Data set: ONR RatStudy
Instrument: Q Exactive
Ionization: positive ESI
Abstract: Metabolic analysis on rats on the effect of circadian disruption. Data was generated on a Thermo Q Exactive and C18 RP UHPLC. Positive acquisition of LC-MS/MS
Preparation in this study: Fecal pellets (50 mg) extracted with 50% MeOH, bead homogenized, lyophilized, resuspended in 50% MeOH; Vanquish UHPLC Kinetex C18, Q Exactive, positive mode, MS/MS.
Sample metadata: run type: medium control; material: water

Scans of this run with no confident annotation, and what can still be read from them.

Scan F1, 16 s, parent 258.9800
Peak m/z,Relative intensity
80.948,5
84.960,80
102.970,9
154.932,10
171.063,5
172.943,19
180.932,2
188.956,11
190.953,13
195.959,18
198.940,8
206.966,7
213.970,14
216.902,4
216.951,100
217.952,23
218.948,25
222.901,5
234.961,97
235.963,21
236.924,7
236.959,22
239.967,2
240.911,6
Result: Likely inorganic or metal-containing ion. Confidence 0.80.

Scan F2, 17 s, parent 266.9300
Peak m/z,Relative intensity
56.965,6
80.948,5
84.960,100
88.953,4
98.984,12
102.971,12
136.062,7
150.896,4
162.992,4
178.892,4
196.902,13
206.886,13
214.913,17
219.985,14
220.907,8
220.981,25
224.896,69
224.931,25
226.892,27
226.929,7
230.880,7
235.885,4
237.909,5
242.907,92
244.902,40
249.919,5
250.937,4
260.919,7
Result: Likely inorganic or metal-containing ion. Confidence 0.80.

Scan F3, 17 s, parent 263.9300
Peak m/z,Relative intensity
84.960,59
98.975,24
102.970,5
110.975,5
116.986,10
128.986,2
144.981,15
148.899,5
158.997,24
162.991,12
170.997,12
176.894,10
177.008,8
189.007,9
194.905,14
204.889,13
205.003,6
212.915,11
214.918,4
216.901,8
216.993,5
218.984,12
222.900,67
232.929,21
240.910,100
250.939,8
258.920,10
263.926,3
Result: Likely inorganic or metal-containing ion. Confidence 0.80.
